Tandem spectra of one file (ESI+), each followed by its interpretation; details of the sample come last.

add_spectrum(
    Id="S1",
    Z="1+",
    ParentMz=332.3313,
    data=[(119.0857,100,"C9H11+"),(332.3316,30,"C23H42N+ precursor"),(212.2375,12,"C14H30N+"),(91.0543,6,"C7H7+"),(214.2530,3),(117.0700,2)]
)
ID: Likely dodecyl-[(4-ethylphenyl)methyl]-dimethylazanium, CCCCCCCCCCCC[N+](C)(C)Cc1ccc(CC)cc1 or a close isomer (C23H42N, [M]+). Class: Benzene and substituted derivatives. Confidence 0.72. Observed at 6.4 min.
Candidates for C23H42N [M]+, with the chance of each: 0.72 dodecyl-[(4-ethylphenyl)methyl]-dimethylazanium, CCCCCCCCCCCC[N+](C)(C)Cc1ccc(CC)cc1; 0.28 not listed

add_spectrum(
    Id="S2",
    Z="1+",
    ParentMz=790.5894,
    data=[(89.0599,100,"C4H9O2+"),(85.1014,96,"C6H13+"),(133.0860,58),(117.0910,25,"C6H13O2+"),(87.0443,20,"C4H7O2+"),(177.1123,17,"C8H17O4+"),(141.1638,13,"C10H21+"),(99.1167,10,"C7H15+"),(790.5877,9,"C39H84NO14+ precursor"),(83.0857,7,"C6H11+"),(459.2801,7,"C20H43O11+"),(131.0704,6,"C6H11O3+"),(97.1012,5,"C7H13+"),(175.0966,5,"C8H15O4+"),(199.2061,5,"C13H27O+"),(111.1170,4,"C8H15+"),(221.1386,4),(103.0753,3),(257.2477,3),(101.0964,3),(117.0547,3),(101.0600,2)]
)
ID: C39H84NO14+; most likely C39H80O14 as [M+NH4]+. No structure assigned. Confidence 0.82. Observed at 6.7 min.
Candidates for C39H80O14 [M+NH4]+, with the chance of each: 0.45 CCCCCCCCCCCCCOCCOCCOCCOCCOCCOCCOCCOCCOCCOCCOCCOCCOCCO; 0.05 CC(C)CCCCCCCCCCOCCOCCOCCOCCOCCOCCOCCOCCOCCOCCOCCOCCOCCO; 0.50 not listed

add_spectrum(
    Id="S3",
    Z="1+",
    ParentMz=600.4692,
    data=[(85.1014,100,"C6H13+"),(89.0599,78,"C4H9O2+"),(133.0860,54),(327.2018,16,"C14H31O8+"),(177.1125,14,"C8H17O4+"),(141.1640,12,"C10H21+"),(99.1170,10,"C7H15+"),(117.0911,10,"C6H13O2+"),(87.0443,7,"C4H7O2+"),(83.0858,5,"C6H11+"),(385.2433,5,"C17H37O9+"),(600.4683,4,"C30H66NO10+ precursor"),(97.1012,4),(139.1485,4),(111.1171,3),(221.1380,3),(199.2063,3),(257.2482,3),(367.2330,3),(131.0703,3),(101.0963,2),(583.4396,2)]
)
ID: Tentatively CCCCCCCCCCOCC(C)OCC(C)OCCOCCOCCOCCOCCOCCOCCO or a related isomer (C30H62O10, [M+NH4]+). Class: Organooxygen compounds. Confidence 0.52. Observed at 6.5 min.
Candidates for C30H62O10 [M+NH4]+, with the chance of each: 0.52 CCCCCCCCCCOCC(C)OCC(C)OCCOCCOCCOCCOCCOCCOCCO; 0.03 Polidocanol, CCCCCCCCCCCCOCCOCCOCCOCCOCCOCCOCCOCCOCCO; 0.45 not listed

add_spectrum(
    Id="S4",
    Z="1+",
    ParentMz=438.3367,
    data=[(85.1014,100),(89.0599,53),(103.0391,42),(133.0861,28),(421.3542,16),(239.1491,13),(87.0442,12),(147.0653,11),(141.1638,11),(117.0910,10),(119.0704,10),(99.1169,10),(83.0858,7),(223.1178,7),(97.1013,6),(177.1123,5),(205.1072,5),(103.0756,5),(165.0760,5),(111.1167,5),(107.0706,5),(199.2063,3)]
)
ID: Low-mass fragments fit 147.0653 C6H11O4+, 141.1638 C10H21+, 119.0704 C5H11O3+, 117.0910 C6H13O2+, 103.0756 C5H11O2+, 103.0391 C4H7O3+, 99.1169 C7H15+, 97.1013 C7H13+, 89.0599 C4H9O2+, 87.0442 C4H7O2+, 85.1014 C6H13+, 83.0858 C6H11+. Often a marker: 89.0599 (polyethylene glycol unit); isomers are possible. Observed at 6.6 min.

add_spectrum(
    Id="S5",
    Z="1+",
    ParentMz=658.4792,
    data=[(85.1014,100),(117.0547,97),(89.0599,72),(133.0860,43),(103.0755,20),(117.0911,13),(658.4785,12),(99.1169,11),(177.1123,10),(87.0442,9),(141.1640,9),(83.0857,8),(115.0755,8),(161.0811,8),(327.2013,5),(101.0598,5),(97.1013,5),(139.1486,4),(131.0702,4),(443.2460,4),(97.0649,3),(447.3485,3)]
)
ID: Low-mass fragments fit 161.0811 C7H13O4+, 141.1640 C10H21+, 117.0911 C6H13O2+, 117.0547 C5H9O3+, 115.0755 C6H11O2+, 103.0755 C5H11O2+, 101.0598 C5H9O2+, 99.1169 C7H15+, 89.0599 C4H9O2+, 87.0442 C4H7O2+, 85.1014 C6H13+, 83.0857 C6H11+. Often a marker: 89.0599 (polyethylene glycol unit); isomers are possible. Observed at 6.7 min.

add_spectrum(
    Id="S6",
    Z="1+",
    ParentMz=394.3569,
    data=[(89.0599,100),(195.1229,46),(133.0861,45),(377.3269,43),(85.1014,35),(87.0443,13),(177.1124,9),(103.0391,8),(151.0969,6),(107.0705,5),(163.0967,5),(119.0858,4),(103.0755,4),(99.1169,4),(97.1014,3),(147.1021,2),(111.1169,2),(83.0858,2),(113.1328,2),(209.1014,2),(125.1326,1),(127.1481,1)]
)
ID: Low-mass fragments fit 163.0967 C7H15O4+, 151.0969 C6H15O4+, 107.0705 C4H11O3+, 103.0391 C4H7O3+, 89.0599 C4H9O2+, 87.0443 C4H7O2+, 85.1014 C6H13+. Often a marker: 89.0599 (polyethylene glycol unit); isomers are possible. Observed at 6.6 min.

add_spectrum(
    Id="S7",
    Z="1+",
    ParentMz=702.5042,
    data=[(89.0599,100,"C4H9O2+"),(103.0391,88,"C4H7O3+"),(85.1014,67,"C6H13+"),(133.0861,58),(87.0443,23,"C4H7O2+"),(177.1124,17,"C8H17O4+"),(117.0911,12,"C6H13O2+"),(131.0705,9,"C6H11O3+"),(147.0653,7,"C6H11O4+"),(103.0754,7,"C5H11O2+"),(99.1169,6,"C7H15+"),(429.2340,6,"C18H37O11+"),(141.1640,5,"C10H21+"),(97.1013,5,"C7H13+"),(111.1166,4,"C8H15+"),(83.0859,4,"C6H11+"),(175.0971,4,"C8H15O4+"),(235.1177,4),(191.0919,4),(221.1386,3),(257.2493,3),(115.0754,3)]
)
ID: Tentatively CCCCCCCCCCCCOCCOCCOCCOCCOCCOCCOCCOCCOCCOCCOCC(=O)O or a related isomer (C34H68O13, [M+NH4]+). Confidence 0.51. Observed at 6.5 min.
Candidates for C34H68O13 [M+NH4]+, with the chance of each: 0.51 CCCCCCCCCCCCOCCOCCOCCOCCOCCOCCOCCOCCOCCOCCOCC(=O)O; 0.49 not listed

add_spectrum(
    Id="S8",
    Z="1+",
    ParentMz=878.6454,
    data=[(89.0599,100,"C4H9O2+"),(85.1014,62,"C6H13+"),(133.0861,49),(87.0443,28,"C4H7O2+"),(117.0913,16,"C6H13O2+"),(177.1129,13,"C8H17O4+"),(97.1011,5,"C7H13+"),(141.1638,4,"C10H21+"),(99.1166,4),(131.0706,4),(83.0856,4),(125.0967,3),(283.1743,3),(199.2049,3),(547.3293,3),(115.0755,3),(161.1174,3),(720.6196,3),(103.0753,3),(101.0596,3),(871.3334,2),(390.1702,2)]
)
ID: Tentatively CCCCCCCCCCCCCOCCOCCOCCOCCOCCOCCOCCOCCOCCOCCOCCOCCOCCOCCOCCO or a related isomer (C43H88O16, [M+NH4]+). Class: Organooxygen compounds. Confidence 0.52. Observed at 6.7 min.
Candidates for C43H88O16 [M+NH4]+, with the chance of each: 0.15 CCCCCCCCCCCCCOCCOCCOCCOCCOCCOCCOCCOCCOCCOCCOCCOCCOCCOCCOCCO; 0.85 not listed

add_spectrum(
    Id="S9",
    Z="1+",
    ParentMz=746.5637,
    data=[(85.1014,100,"C6H13+"),(89.0598,72,"C4H9O2+"),(133.0860,49),(117.0911,22,"C6H13O2+"),(141.1639,12,"C10H21+"),(177.1123,12,"C8H17O4+"),(87.0442,11,"C4H7O2+"),(99.1169,10,"C7H15+"),(415.2543,9,"C18H39O10+"),(83.0857,7,"C6H11+"),(746.5658,6,"C37H80NO13+ precursor"),(97.1013,4,"C7H13+"),(111.1169,4),(199.2060,4),(139.1483,3),(257.2484,3),(101.0963,3),(131.0703,3),(221.1389,3),(473.2960,2),(175.0964,2),(455.2854,2)]
)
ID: C37H80NO13+; most likely C37H76O13 as [M+NH4]+. No structure assigned. Confidence 0.74. Observed at 6.7 min.
Candidates for C37H76O13 [M+NH4]+, with the chance of each: 0.37 CCCCCCCCCCCCCOCCOCCOCCOCCOCCOCCOCCOCCOCCOCCOCCOCCO; 0.04 CC(C)CCCCCCCCCCOCCOCCOCCOCCOCCOCCOCCOCCOCCOCCOCCOCCO; 0.59 not listed

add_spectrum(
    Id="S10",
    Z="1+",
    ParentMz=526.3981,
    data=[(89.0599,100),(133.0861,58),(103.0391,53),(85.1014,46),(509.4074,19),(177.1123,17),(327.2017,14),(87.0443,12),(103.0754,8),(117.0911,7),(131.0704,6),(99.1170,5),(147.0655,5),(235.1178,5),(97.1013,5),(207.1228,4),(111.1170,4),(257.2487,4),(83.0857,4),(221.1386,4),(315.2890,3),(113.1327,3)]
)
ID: Low-mass fragments fit 147.0655 C6H11O4+, 131.0704 C6H11O3+, 117.0911 C6H13O2+, 103.0754 C5H11O2+, 103.0391 C4H7O3+, 99.1170 C7H15+, 89.0599 C4H9O2+, 87.0443 C4H7O2+, 85.1014 C6H13+. Often a marker: 89.0599 (polyethylene glycol unit); isomers are possible. Observed at 6.6 min.

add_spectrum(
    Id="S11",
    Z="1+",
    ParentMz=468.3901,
    data=[(89.0599,100),(133.0861,43),(451.3632,20,"C24H51O7+ (loss of NH3)"),(85.1014,18,"C6H13+"),(177.1124,13),(283.1754,12,"C12H27O7+"),(257.2482,5,"C16H33O2+"),(195.1229,3),(99.1168,3),(87.0442,3),(97.1015,3),(301.2745,2),(117.0913,2),(239.1490,2),(169.1954,2),(111.1170,2),(107.0704,2),(83.0858,2),(113.1327,1),(407.3379,1),(221.1391,1)]
)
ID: C24H54NO7+; most likely C24H50O7 as [M+NH4]+. No structure assigned. Class: Organooxygen compounds. Confidence 0.82. Observed at 6.6 min.
Candidates for C24H50O7 [M+NH4]+, with the chance of each: 0.38 Hexaethylene glycol monododecyl ether, CCCCCCCCCCCCOCCOCCOCCOCCOCCOCCO; 0.05 CCCCCCCCCCC(C)OCCOCCOCCOCCOCCOCCO (in silico); 0.57 not listed

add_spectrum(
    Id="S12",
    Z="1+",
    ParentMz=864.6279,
    data=[(89.0598,100,"C4H9O2+"),(133.0859,38),(85.1013,19,"C6H13+"),(87.0442,18,"C4H7O2+"),(177.1125,11,"C8H17O4+"),(117.0909,10,"C6H13O2+"),(97.1013,3),(175.0966,3),(131.0700,3),(103.0388,3),(103.0755,3),(483.3177,2),(221.1377,2),(650.2910,2),(493.5466,2),(191.1429,2),(161.1168,2),(219.1231,2),(111.0161,2),(236.8272,2)]
)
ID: C42H90NO16+; most likely C42H86O16 as [M+NH4]+. No structure assigned. Class: Organooxygen compounds. Confidence 0.89. Observed at 6.4 min.
Candidates for C42H86O16 [M+NH4]+, with the chance of each: 0.30 CCCCCCCCCCCCOCCOCCOCCOCCOCCOCCOCCOCCOCCOCCOCCOCCOCCOCCOCCO; 0.70 not listed

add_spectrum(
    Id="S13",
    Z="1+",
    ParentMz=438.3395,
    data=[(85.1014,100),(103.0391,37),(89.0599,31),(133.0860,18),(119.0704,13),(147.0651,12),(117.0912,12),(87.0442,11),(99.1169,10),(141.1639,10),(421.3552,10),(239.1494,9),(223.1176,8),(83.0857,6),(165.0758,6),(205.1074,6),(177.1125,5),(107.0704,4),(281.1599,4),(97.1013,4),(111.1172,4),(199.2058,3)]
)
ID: Low-mass fragments fit 141.1639 C10H21+, 119.0704 C5H11O3+, 117.0912 C6H13O2+, 103.0391 C4H7O3+, 99.1169 C7H15+, 89.0599 C4H9O2+, 87.0442 C4H7O2+, 85.1014 C6H13+, 83.0857 C6H11+. Often a marker: 89.0599 (polyethylene glycol unit); isomers are possible. Observed at 6.6 min.

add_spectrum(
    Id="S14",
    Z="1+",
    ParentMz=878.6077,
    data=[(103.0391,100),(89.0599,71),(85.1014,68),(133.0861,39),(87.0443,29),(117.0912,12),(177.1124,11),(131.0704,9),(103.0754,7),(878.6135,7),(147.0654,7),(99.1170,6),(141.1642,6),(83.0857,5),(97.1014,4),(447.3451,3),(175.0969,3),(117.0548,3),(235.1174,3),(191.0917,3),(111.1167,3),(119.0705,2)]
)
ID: Low-mass fragments fit 147.0654 C6H11O4+, 141.1642 C10H21+, 131.0704 C6H11O3+, 117.0912 C6H13O2+, 103.0754 C5H11O2+, 103.0391 C4H7O3+, 99.1170 C7H15+, 89.0599 C4H9O2+, 87.0443 C4H7O2+, 85.1014 C6H13+. Often a marker: 89.0599 (polyethylene glycol unit); isomers are possible. Observed at 6.4 min.

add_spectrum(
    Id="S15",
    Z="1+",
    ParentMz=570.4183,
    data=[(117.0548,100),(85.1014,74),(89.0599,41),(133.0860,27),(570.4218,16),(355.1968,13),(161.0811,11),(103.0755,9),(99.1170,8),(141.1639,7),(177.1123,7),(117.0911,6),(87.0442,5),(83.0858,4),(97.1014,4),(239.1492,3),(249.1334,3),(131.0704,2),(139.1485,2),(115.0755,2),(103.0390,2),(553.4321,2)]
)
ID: Low-mass fragments fit 161.0811 C7H13O4+, 141.1639 C10H21+, 117.0911 C6H13O2+, 117.0548 C5H9O3+, 103.0755 C5H11O2+, 99.1170 C7H15+, 89.0599 C4H9O2+, 85.1014 C6H13+. Often a marker: 89.0599 (polyethylene glycol unit); isomers are possible. Observed at 6.8 min.

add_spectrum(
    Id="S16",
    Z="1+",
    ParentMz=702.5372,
    data=[(85.1014,100,"C6H13+"),(89.0599,75,"C4H9O2+"),(133.0861,47),(117.0911,22,"C6H13O2+"),(177.1123,13,"C8H17O4+"),(141.1640,13,"C10H21+"),(371.2283,11,"C16H35O9+"),(87.0442,10,"C4H7O2+"),(99.1169,9,"C7H15+"),(83.0860,8,"C6H11+"),(702.5353,7,"C35H76NO12+ precursor"),(97.1014,5,"C7H13+"),(199.2061,5,"C13H27O+"),(257.2483,4,"C16H33O2+"),(429.2700,4),(111.1170,3),(101.0963,3),(131.0704,3),(175.0964,3),(139.1483,2),(283.1767,2),(327.2016,2)]
)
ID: C35H76NO12+; most likely C35H72O12 as [M+NH4]+. No structure assigned. Confidence 0.77. Observed at 6.8 min.
Candidates for C35H72O12 [M+NH4]+, with the chance of each: 0.47 CCCCCCCCCCCCCOCCOCCOCCOCCOCCOCCOCCOCCOCCOCCOCCO; 0.04 CC(C)CCCCCCCCCCOCCOCCOCCOCCOCCOCCOCCOCCOCCOCCOCCO; 0.49 not listed

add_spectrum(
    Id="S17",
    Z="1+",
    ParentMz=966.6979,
    data=[(89.0599,100,"C4H9O2+"),(85.1014,71,"C6H13+"),(133.0861,48),(87.0441,23,"C4H7O2+"),(117.0912,15,"C6H13O2+"),(177.1120,8,"C8H17O4+"),(99.1170,8,"C7H15+"),(83.0858,6,"C6H11+"),(141.1642,5,"C10H21+"),(91.9070,5),(81.0701,4),(251.8897,4),(369.8320,4)]
)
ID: Tentatively CCCCCCCCCCCCCOCCOCCOCCOCCOCCOCCOCCOCCOCCOCCOCCOCCOCCOCCOCCOCCOCCO or a related isomer (C47H96O18, [M+NH4]+). Confidence 0.50. Observed at 6.7 min.
Candidates for C47H96O18 [M+NH4]+, with the chance of each: 0.30 CCCCCCCCCCCCCOCCOCCOCCOCCOCCOCCOCCOCCOCCOCCOCCOCCOCCOCCOCCOCCOCCO; 0.11 CC(C)CCCCCCCCCCOCCOCCOCCOCCOCCOCCOCCOCCOCCOCCOCCOCCOCCOCCOCCOCCOCCO; 0.59 not listed

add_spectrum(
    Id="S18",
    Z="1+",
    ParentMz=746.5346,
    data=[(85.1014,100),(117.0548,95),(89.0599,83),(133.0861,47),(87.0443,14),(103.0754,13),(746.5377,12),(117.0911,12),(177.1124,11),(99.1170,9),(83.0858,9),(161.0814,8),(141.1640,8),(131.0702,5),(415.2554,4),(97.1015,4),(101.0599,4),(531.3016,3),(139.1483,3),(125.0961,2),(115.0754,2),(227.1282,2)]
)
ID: Candidate ion formulas, none certain: C40H77NO9P+ 0.76. If right, neutral C40H76NO9P, [M+H]+. Under C40H77NO9P+: fragments: 161.0814 C7H13O4+, 141.1640 C10H21+, 131.0702 C6H11O3+, 117.0911 C6H13O2+, 117.0548 C5H9O3+, 103.0754 C5H11O2+, 99.1170 C7H15+, 97.1015 C7H13+, 87.0443 C4H7O2+, 85.1014 C6H13+, 83.0858 C6H11+. Observed at 6.6 min.

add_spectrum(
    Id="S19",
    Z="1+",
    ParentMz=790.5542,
    data=[(117.0548,100,"C5H9O3+"),(85.1014,51,"C6H13+"),(89.0599,51,"C4H9O2+"),(133.0861,27),(87.0443,10,"C4H7O2+"),(161.0811,9,"C7H13O4+"),(117.0912,9,"C6H13O2+"),(177.1120,7,"C8H17O4+"),(141.1637,5,"C10H21+"),(103.0755,5,"C5H11O2+"),(99.1172,4),(83.0857,4),(131.0704,3),(115.0753,2),(101.0599,2),(575.3302,2),(221.1394,2),(199.1705,2),(249.1334,1),(97.1015,1),(175.0973,1),(103.0388,1)]
)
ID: C38H80NO15+; most likely C38H76O15 as [M+NH4]+. No structure assigned. A better scan would help confirm this. Confidence 0.83. Observed at 6.6 min.
Candidates for C38H76O15 [M+NH4]+, with the chance of each: 0.30 CCCCCCCCCCCCOCCOCCOCCOCCOCCOCCOCCOCCOCCOCCOCCOCCOCC(=O)O; 0.04 CCCCCCCCCCCCOCCOCCOC(=O)COCCOCCOCCOCCOCCOCCOCCOCCOCCOCCO (in silico); 0.66 not listed

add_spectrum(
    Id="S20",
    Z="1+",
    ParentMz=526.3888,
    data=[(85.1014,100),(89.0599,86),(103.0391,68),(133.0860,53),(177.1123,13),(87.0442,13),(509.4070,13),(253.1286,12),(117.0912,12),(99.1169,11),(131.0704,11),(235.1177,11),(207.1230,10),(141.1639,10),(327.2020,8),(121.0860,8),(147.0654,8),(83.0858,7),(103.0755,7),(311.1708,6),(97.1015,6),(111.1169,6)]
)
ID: Low-mass fragments fit 147.0654 C6H11O4+, 141.1639 C10H21+, 131.0704 C6H11O3+, 121.0860 C5H13O3+, 117.0912 C6H13O2+, 111.1169 C8H15+, 103.0755 C5H11O2+, 103.0391 C4H7O3+, 99.1169 C7H15+, 97.1015 C7H13+, 89.0599 C4H9O2+, 87.0442 C4H7O2+, 85.1014 C6H13+, 83.0858 C6H11+. Often a marker: 89.0599 (polyethylene glycol unit); isomers are possible. Candidate ion formulas, none certain: C26H57NO7P+ 0.10. Observed at 6.5 min.

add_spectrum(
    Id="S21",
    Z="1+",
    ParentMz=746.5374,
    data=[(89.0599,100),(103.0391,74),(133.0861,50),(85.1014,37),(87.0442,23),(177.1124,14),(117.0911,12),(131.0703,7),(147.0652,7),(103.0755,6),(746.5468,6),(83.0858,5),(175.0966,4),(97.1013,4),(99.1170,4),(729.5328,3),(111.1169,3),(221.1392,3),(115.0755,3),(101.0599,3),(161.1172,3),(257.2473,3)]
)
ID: Low-mass fragments fit 131.0703 C6H11O3+, 117.0911 C6H13O2+, 103.0755 C5H11O2+, 103.0391 C4H7O3+, 89.0599 C4H9O2+, 87.0442 C4H7O2+, 85.1014 C6H13+. Often a marker: 89.0599 (polyethylene glycol unit); isomers are possible. Candidate ion formulas, none certain: C40H77NO9P+ 0.08. Observed at 6.5 min.

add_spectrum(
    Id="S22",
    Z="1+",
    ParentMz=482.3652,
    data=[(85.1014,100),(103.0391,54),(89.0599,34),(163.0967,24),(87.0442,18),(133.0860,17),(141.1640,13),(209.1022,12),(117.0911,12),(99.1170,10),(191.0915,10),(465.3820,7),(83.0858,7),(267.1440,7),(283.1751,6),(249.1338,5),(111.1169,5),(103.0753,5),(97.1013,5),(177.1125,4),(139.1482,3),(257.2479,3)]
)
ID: Low-mass fragments fit 163.0967 C7H15O4+, 141.1640 C10H21+, 117.0911 C6H13O2+, 111.1169 C8H15+, 103.0753 C5H11O2+, 103.0391 C4H7O3+, 99.1170 C7H15+, 89.0599 C4H9O2+, 87.0442 C4H7O2+, 85.1014 C6H13+, 83.0858 C6H11+. Often a marker: 89.0599 (polyethylene glycol unit); isomers are possible. Observed at 6.5 min.

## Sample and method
Organism listed for the study: Homo sapiens
Acquired on: Q Exactive
Sample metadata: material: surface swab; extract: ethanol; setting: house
Dataset: Homechem LCMS data
MassIVE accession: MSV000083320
